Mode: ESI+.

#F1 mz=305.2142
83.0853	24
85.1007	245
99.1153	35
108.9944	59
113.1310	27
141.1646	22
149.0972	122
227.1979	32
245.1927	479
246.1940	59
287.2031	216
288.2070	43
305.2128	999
Candidate ion formulas, none certain: C16H33O3S+ (score 0.67, explains 46%). The first would be C16H32O3S as [M+H]+. Assuming C16H33O3S+: main product ions: 287.2031 C16H31O2S+, 245.1927 C14H29OS+, 113.1310 C8H17+, 108.9944 C2H5O3S+, 99.1153 C7H15+, 85.1007 C6H13+, 83.0853 C6H11+. Precursor loses H2O to 287.2031, C2H4O2 to 245.1927. Elutes at 377 s.

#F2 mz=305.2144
81.0008	16 CH5O2S+
85.1000	177 C6H13+
97.0997	16 C7H13+
99.1147	17
108.9945	55 C2H5O3S+
113.1315	27 C8H17+
127.1490	15
149.0940	31
227.1978	22
245.1930	376 C14H29OS+
246.1982	49
287.2028	206 C16H31O2S+
288.2078	31
305.2139	999 C16H33O3S+ precursor
C16H33O3S+; most likely C16H32O3S as [M+H]+. No structure assigned. Elutes at 378 s.
Chance of each structure for C16H32O3S [M+H]+: 0.21 2-tetradecylsulfinylacetic acid, CCCCCCCCCCCCCCS(=O)CC(=O)O; 0.79 other

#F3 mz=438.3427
227.2002	999 C14H27O2+
228.2036	160
421.3151	116 C22H45O7+
Likely CCCCCCCCCCCC(=O)OCCOCCOCCOCCOCCO or a close isomer (C22H44O7, [M+NH4]+). Elutes at 378 s.
Chance of each structure for C22H44O7 [M+NH4]+: 0.75 CCCCCCCCCCCC(=O)OCCOCCOCCOCCOCCO; 0.25 other

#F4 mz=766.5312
85.1009	45 C6H13+
87.0440	88 C4H7O2+
89.0586	304 C4H9O2+
133.0853	282 C6H13O3+
134.0921	61
135.0790	44 C9H11O+
147.0659	41
149.0930	38
163.1098	40
177.1129	204 C11H15NO+•
243.1492	47
247.2036	290 C17H27O+
248.2064	70
291.2297	236 C19H31O2+
292.2364	108
317.7091	41
685.3718	68
749.4980	98 C39H73O13+
763.4035	63
763.5112	267
764.4955	106
766.5289	999 C39H76NO13+ precursor
Ion formula probably C39H76NO13+. A better scan would help confirm this. Elutes at 379 s.

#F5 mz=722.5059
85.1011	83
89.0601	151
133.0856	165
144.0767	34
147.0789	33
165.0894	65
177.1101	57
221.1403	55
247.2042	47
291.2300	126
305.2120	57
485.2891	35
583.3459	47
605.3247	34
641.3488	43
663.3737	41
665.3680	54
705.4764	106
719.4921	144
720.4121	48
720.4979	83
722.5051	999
Precursor loses NH3 to 705.4764. Small ions: 133.0856 C6H13O3+, 85.1011 C6H13+. Elutes at 380 s.

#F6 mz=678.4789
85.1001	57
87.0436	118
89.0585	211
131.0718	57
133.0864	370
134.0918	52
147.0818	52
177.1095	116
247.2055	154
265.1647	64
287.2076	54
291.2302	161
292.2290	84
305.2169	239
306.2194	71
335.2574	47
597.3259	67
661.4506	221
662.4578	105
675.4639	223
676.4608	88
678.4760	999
Ion formula probably C35H68NO11+. Elutes at 380 s.

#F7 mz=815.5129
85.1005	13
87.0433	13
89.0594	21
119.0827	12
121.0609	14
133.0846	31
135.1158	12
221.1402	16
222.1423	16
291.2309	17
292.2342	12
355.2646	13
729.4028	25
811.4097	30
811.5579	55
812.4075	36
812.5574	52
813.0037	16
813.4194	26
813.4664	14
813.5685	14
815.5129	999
Small ions: 135.1158 C10H15+, 89.0594 C4H9O2+, 87.0433 C4H7O2+, 85.1005 C6H13+. Elutes at 380 s.

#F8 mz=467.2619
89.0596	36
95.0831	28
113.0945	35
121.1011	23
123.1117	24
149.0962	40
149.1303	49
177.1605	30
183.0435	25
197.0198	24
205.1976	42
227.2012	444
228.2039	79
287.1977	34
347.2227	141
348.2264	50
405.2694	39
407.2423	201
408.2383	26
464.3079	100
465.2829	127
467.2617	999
Small ions: 121.1011 C9H13+, 89.0596 C4H9O2+. Elutes at 381 s.

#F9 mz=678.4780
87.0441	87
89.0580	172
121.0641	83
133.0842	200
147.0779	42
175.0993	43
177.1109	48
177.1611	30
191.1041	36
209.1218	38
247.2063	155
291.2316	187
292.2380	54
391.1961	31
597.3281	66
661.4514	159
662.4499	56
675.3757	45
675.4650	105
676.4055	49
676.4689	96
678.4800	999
Small ions: 121.0641 C8H9O+, 87.0441 C4H7O2+. Elutes at 382 s.

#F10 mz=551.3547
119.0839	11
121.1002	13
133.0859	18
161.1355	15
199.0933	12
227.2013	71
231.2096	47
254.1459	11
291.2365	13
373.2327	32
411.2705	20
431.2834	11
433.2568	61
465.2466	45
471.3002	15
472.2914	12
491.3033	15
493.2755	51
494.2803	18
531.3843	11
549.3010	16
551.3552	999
Ion formula probably C29H52NaO8+. This ion alone may not settle the call. Elutes at 383 s.

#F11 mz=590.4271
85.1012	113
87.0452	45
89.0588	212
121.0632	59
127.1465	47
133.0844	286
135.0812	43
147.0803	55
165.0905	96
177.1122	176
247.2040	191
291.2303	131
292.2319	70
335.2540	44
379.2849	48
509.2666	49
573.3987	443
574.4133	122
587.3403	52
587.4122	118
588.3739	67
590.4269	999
Precursor loses NH3 to 573.3987. Small ions: 165.0905 C10H13O2+, 89.0588 C4H9O2+, 85.1012 C6H13+. Elutes at 383 s.

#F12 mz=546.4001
85.1007	167 C6H13+
89.0587	379
121.0637	186 C8H9O+
133.0842	445
161.1340	123
165.0910	215 C10H13O2+
177.1117	148
231.2098	217 C17H27+
247.2060	226
291.2322	326
292.2351	81
341.3036	106 C21H41O3+
351.2507	109
403.2291	220 C20H35O8+
411.2714	67
469.3173	62
471.2963	245
487.2812	132
529.3730	961 C29H53O8+
530.3814	267
531.3720	62
546.3984	999 C29H56NO8+ precursor
C29H56NO8+; most likely C29H52O8 as [M+NH4]+. No structure assigned. A better scan would help confirm this. Elutes at 384 s.
Chance of each structure for C29H52O8 [M+NH4]+: 0.37 CCCCCCCCCc1ccc(OCCOCCOCCOCCOCCOCCOCCO)cc1; 0.07 CC(C)CCCCCCc1ccc(OCCOCCOCCOCCOCCOCCOCCO)cc1; 0.04 CCCCCCCCCc1ccccc1OCCOCCOCCOCCOCCOCCOCCO; 0.52 other

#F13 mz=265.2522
79.0556	44
81.0664	44
83.0841	158 C6H11+
95.0841	96 C7H11+
96.0845	33
97.0988	102
99.0793	44 C6H11O+
109.1024	45
121.0986	106
123.0955	30
123.1188	28
125.0943	31
135.1156	112 C10H15+
137.1283	44
149.1228	50
150.1444	48
151.1476	102 C11H19+
155.1383	29
177.1625	34 C13H21+
192.1829	34
247.2410	421 C18H31+
265.2521	999 C18H33O+ precursor
The ion is C18H33O+. A better scan would help confirm this. Elutes at 384 s.

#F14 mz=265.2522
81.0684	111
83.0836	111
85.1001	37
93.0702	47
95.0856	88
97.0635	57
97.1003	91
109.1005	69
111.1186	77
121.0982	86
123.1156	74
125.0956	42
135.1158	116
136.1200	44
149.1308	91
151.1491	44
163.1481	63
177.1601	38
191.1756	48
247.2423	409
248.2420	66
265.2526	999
The ion is C18H33O+. A better scan would help confirm this. Elutes at 385 s.

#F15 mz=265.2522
81.0691	150 C6H9+
83.0854	172 C6H11+
93.0670	32
95.0819	153
97.1007	172 C7H13+
107.0849	63 C8H11+
109.1007	103 C8H13+
111.0800	37 C7H11O+
111.1141	41
121.0994	157
123.1133	54
125.0924	37
135.1163	59 C10H15+
149.1293	79
150.1384	41
163.1456	56
165.1670	36
178.1692	36
191.1805	66
247.2405	446 C18H31+
248.2440	141
265.2510	999 C18H33O+ precursor
The ion is C18H33O+. A better scan would help confirm this. Elutes at 387 s.

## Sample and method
Species: Homo sapiens
Instrument: maXis
Study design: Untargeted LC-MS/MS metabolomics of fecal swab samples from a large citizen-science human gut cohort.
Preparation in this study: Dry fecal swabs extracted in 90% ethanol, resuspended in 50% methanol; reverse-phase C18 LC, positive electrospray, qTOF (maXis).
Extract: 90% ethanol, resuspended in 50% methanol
Clinical group: unhealthy (not otherwise specified)
Material: feces
Project: AmericanGut3K dataset
Tags: Fecal
MassIVE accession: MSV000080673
